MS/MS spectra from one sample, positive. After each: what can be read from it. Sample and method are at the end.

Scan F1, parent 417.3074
m/z 99.0442 (100) [C5H7O2+] 210.1491 (75) [C12H20NO2+] 372.2498 (48) [C18H34N3O5+ (loss of C2H7N)] 100.0475 (40) 337.2127 (32) 354.2390 (20) [C18H32N3O4+ (loss of C2H9NO)] 355.2231 (19) 228.1598 (15) [C12H22NO3+] 117.0547 (13) [C5H9O3+] 182.1542 (12) [C11H20NO+] 89.0599 (9) 227.1758 (9) [C12H23N2O2+] 128.0707 (9) [C6H10NO2+] 100.1122 (7) [C6H14N+] 245.1864 (7) [C12H25N2O3+] 118.0579 (6) 161.0811 (5) [C7H13O4+] 133.0860 (4).
Annotation: Ion formula probably C20H41N4O5+. It comes off at 4.0 min.

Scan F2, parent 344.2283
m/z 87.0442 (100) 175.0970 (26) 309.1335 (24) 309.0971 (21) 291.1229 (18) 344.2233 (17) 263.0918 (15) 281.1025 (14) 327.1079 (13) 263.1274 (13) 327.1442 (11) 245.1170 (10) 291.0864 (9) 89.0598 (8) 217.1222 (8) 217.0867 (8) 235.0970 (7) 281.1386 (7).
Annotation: Ion formula probably C14H34NO8+. Another ion of the same compound would help confirm this. It comes off at 4.1 min.

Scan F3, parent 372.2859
m/z 372.2867 (100) [C19H38N3O4+ precursor] 117.0547 (93) [C5H9O3+] 210.1490 (51) [C12H20NO2+] 100.1121 (44) [C6H14N+] 89.0598 (31) 114.0914 (24) [C6H12NO+] 337.1289 (18) 133.0860 (18) 337.2114 (17) 209.1649 (16) [C12H21N2O+] 182.1541 (14) [C11H20NO+] 228.1599 (12) [C12H22NO3+] 227.1754 (12) [C12H23N2O2+] 319.1182 (11) 224.1284 (11) 291.1234 (9) 161.0811 (9) [C7H13O4+] 96.0808 (8) [C6H10N+].
Annotation: Ion formula probably C19H38N3O4+. It comes off at 4.1 min.

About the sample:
Source given for the study: environmental samples
Instrument: Q Exactive
Sample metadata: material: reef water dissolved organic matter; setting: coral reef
Project: Moorea2021 Diel PearlJam Recharge
Repository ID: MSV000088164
